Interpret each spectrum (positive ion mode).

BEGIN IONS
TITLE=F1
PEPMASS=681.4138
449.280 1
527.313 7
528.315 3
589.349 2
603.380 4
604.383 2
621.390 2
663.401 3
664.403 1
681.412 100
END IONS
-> [M+Na]+ of C42H58O6, probably Fucoxanthin, CC(=O)OC1CC(C)(C)C(=C=CC(C)=CC=CC(C)=CC=CC=C(C)C=CC=C(C)C(=O)CC23OC2(C)CC(O)CC3(C)C)C(C)(O)C1. (p = 0.81). Eluted at 1145 s.
Possible structures for C42H58O6 [M+Na]+ (probability): 81% Fucoxanthin, CC(=O)OC1CC(C)(C)C(=C=CC(C)=CC=CC(C)=CC=CC=C(C)C=CC=C(C)C(=O)CC23OC2(C)CC(O)CC3(C)C)C(C)(O)C1; 3% CC(=O)OC1CC(C)(C)C2(C=CC(C)=CC=CC(C)=CC=CC=C(C)C=CC=C(C)C(=O)CC34OC3(C)CC(O)CC4(C)C)OC2(C)C1; 16% none of these
Fragment ions: 449.280 = C31H38NaO+; 527.313 = C33H44NaO4+; 589.349 = C35H50NaO6+; 603.380 = C40H52NaO3+; 621.390 = C40H54NaO4+; 663.401 = C42H56NaO5+; 681.412 = precursor

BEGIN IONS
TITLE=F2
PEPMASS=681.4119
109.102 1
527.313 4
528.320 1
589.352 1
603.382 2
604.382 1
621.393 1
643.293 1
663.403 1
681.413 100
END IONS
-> [M+Na]+ of C42H58O6; probably Fucoxanthin, CC(=O)OC1CC(C)(C)C(=C=CC(C)=CC=CC(C)=CC=CC=C(C)C=CC=C(C)C(=O)CC23OC2(C)CC(O)CC3(C)C)C(C)(O)C1 or a near isomer. (p = 0.81). Eluted at 1139 s.
Possible structures for C42H58O6 [M+Na]+ (probability): 34% Fucoxanthin, CC(=O)OC1CC(C)(C)C(=C=CC(C)=CC=CC(C)=CC=CC=C(C)C=CC=C(C)C(=O)CC23OC2(C)CC(O)CC3(C)C)C(C)(O)C1; 6% CC(=O)OC1CC(O)C(=C=C(C)C(C)=CC=CC(C)=CC=CC=C(C)C=CC=C(C)C(=O)CC23OC2(C)CC(O)CC3(C)C)C(C)(C)C1; 5% CC(=O)OC1CC(C)(C)C(=CCC(C)=CC=CC(C)=CC=CC=C(C)C=CC=C(C)C(=O)CC23OC2(C)CC(O)CC32CC2)C(C)(O)C1; 5% CC(=O)OC1CC(C)(C)C2(C=CC(C)=CC=CC(C)=CC=CC=C(C)C=CC=C(C)C(=O)CC34OC3(C)CC(O)CC4(C)C)OC2(C)C1; 50% none of these
Fragment ions: 109.102 = C8H13+; 527.313 = C33H44NaO4+; 528.320 = C33H45NaO4+•; 621.393 = C40H54NaO4+; 663.403 = C42H56NaO5+; 681.413 = precursor

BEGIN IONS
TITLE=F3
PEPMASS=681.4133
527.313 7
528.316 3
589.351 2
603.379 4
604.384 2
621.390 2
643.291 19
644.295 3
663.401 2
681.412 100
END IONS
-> Ion formula C42H58NaO6+; adduct and structure open. Eluted at 1137 s.

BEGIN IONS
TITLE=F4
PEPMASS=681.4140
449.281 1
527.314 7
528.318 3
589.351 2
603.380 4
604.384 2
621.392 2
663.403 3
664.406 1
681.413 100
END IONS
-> [M+Na]+ of C42H58O6, probably Fucoxanthin, CC(=O)OC1CC(C)(C)C(=C=CC(C)=CC=CC(C)=CC=CC=C(C)C=CC=C(C)C(=O)CC23OC2(C)CC(O)CC3(C)C)C(C)(O)C1. Likely class: Prenol lipids. (p = 0.81). Eluted at 1144 s.
Possible structures for C42H58O6 [M+Na]+ (probability): 81% Fucoxanthin, CC(=O)OC1CC(C)(C)C(=C=CC(C)=CC=CC(C)=CC=CC=C(C)C=CC=C(C)C(=O)CC23OC2(C)CC(O)CC3(C)C)C(C)(O)C1; 3% CC(=O)OC1CC(C)(C)C2(C=CC(C)=CC=CC(C)=CC=CC=C(C)C=CC=C(C)C(=O)CC34OC3(C)CC(O)CC4(C)C)OC2(C)C1; 16% none of these
Fragment ions: 449.281 = C31H38NaO+; 603.380 = C40H52NaO3+; 621.392 = C40H54NaO4+; 663.403 = C42H56NaO5+; 681.413 = precursor

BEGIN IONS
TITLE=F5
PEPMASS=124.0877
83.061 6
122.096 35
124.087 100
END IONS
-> Best ion formula, uncertain: C6H10N3+. Eluted at 1136 s.

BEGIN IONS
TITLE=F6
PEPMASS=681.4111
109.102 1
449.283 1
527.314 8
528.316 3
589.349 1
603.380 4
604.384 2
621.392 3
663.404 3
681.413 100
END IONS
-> [M+Na]+ of C42H58O6, probably Fucoxanthin, CC(=O)OC1CC(C)(C)C(=C=CC(C)=CC=CC(C)=CC=CC=C(C)C=CC=C(C)C(=O)CC23OC2(C)CC(O)CC3(C)C)C(C)(O)C1. (p = 0.81). Eluted at 1142 s.
Possible structures for C42H58O6 [M+Na]+ (probability): 81% Fucoxanthin, CC(=O)OC1CC(C)(C)C(=C=CC(C)=CC=CC(C)=CC=CC=C(C)C=CC=C(C)C(=O)CC23OC2(C)CC(O)CC3(C)C)C(C)(O)C1; 3% CC(=O)OC1CC(C)(C)C2(C=CC(C)=CC=CC(C)=CC=CC=C(C)C=CC=C(C)C(=O)CC34OC3(C)CC(O)CC4(C)C)OC2(C)C1; 16% none of these
Fragment ions: 109.102 = C8H13+; 589.349 = C35H50NaO6+; 603.380 = C40H52NaO3+; 621.392 = C40H54NaO4+; 663.404 = C42H56NaO5+; 681.413 = precursor

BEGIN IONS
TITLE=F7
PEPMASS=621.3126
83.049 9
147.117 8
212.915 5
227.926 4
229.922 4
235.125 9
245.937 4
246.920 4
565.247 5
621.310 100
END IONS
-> Low-mass fragments fit 147.117 C11H15+. Eluted at 1137 s.

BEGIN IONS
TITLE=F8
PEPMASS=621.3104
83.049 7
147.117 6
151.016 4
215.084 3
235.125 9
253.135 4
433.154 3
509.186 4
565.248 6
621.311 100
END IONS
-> Losses from the precursor: C4H8 to 565.248. Low-mass fragments fit 147.117 C11H15+, 83.049 C5H7O+. Eluted at 1134 s.

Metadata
Sample origin: Pseudo-nitzschia multistriata
Mass spectrometer: Bruker Daltonics maXis series
Sample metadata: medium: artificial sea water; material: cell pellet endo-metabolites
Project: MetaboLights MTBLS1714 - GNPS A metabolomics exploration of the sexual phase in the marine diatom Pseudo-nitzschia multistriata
